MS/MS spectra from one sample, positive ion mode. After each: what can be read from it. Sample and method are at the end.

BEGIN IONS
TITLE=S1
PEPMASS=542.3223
86.099 5
125.001 6
146.983 21 C2H5NaO4P+
184.074 100
185.077 5
337.274 14 C21H37O3+
483.248 15 C23H41NaO7P+ (C3H9N lost)
484.251 4
539.314 6
542.322 58 C26H50NNaO7P+ (precursor)
END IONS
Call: Best ion formula, uncertain: C26H50NNaO7P+. Likely class: Glycerophospholipids. Retention time: 7.2 min.

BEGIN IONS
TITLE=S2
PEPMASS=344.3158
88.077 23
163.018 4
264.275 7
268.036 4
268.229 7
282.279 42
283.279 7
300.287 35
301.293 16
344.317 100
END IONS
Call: Composition C20H42NO3+; not identified further. A better scan would help confirm this. Retention time: 7.5 min.

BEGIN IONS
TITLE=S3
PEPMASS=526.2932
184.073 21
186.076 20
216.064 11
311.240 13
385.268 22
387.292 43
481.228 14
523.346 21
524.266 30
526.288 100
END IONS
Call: No confident formula. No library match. Retention time: 7.5 min.

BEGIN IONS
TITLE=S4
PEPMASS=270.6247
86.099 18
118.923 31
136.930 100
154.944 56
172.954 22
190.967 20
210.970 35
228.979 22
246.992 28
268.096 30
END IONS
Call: Likely inorganic or metal-containing ion. Retention time: 7.2 min.

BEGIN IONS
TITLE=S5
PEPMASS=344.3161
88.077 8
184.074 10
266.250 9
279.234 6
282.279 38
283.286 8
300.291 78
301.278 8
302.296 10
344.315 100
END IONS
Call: Ranked ion formulas (unconfirmed): C20H42NO3+ 0.17. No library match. Retention time: 7.5 min.

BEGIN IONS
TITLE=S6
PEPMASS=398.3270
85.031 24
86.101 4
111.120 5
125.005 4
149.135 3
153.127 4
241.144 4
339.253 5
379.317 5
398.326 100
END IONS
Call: Composition C23H44NO4+; not identified further. Retention time: 7.5 min.

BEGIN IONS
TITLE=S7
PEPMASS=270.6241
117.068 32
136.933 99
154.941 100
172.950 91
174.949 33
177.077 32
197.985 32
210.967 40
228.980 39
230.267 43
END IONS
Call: Likely inorganic or metal-containing ion. A better scan would help confirm this. Retention time: 7.2 min.

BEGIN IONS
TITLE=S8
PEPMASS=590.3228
104.109 34
146.984 8 C4H4O4P+
184.078 4
385.280 6
487.229 4
531.251 45 C27H41NaO7P+ (C3H9N lost)
532.251 13
587.340 4
588.310 4
590.322 100 C30H50NNaO7P+ (precursor)
END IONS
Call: Probably LPC 22:6, C30H50NO7P, as [M+Na]+. Retention time: 7.4 min.

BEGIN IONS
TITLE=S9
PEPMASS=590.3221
86.098 14
104.109 27
105.114 6
146.982 14 C2H5NaO4P+
487.226 4
499.222 3
531.252 45 C27H41NaO7P+ (C3H9N lost)
532.256 23 C27H42NaO7P+•
533.247 5
590.324 100 C30H50NNaO7P+ (precursor)
END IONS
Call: A weak lead: LPC 22:6, C30H50NO7P, [M+Na]+. Retention time: 7.4 min.

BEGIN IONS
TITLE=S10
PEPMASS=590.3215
86.099 3
104.109 21
146.983 12
385.269 4
386.275 3
407.259 5 C27H35O3+
498.204 3
531.250 60 C27H41NaO7P+ (C3H9N lost)
532.252 14
590.322 100 C30H50NNaO7P+ (precursor)
END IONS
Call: A weak lead: LPC 22:6, C30H50NO7P, [M+Na]+. A better scan would help confirm this. Retention time: 7.4 min.

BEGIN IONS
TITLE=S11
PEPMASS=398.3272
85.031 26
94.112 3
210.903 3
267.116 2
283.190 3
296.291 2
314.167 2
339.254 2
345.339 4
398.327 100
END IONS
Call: Composition C23H44NO4+; not identified further. Retention time: 7.5 min.

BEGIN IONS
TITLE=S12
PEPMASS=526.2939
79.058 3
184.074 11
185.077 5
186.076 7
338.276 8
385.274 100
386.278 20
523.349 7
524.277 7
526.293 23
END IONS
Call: Composition C27H45NO7P+; not identified further. Retention time: 7.2 min.

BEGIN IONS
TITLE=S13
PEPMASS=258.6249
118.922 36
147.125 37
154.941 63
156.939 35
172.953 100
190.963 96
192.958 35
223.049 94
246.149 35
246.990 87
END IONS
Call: Likely inorganic or metal-containing ion. A better scan would help confirm this. Retention time: 7.1 min.

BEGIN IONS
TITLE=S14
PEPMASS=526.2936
184.074 8 C5H15NO4P+
354.280 7 C24H36NO+
385.274 50 C25H37O3+
386.278 13
481.233 9
508.283 16 C27H43NO6P+ (H2O lost)
509.286 5
523.348 13
524.275 20
526.293 100 C27H45NO7P+ (precursor)
END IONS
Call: Composition C27H45NO7P+; not identified further. Likely class: Glycerophospholipids. A better scan would help confirm this. Retention time: 7.3 min.

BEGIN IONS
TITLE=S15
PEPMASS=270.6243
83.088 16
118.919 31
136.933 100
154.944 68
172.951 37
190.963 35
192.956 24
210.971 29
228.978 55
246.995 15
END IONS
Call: Likely inorganic or metal-containing ion. Retention time: 7.3 min.

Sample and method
Organism or sample type: Mus musculus
Instrument: maXis
Preparation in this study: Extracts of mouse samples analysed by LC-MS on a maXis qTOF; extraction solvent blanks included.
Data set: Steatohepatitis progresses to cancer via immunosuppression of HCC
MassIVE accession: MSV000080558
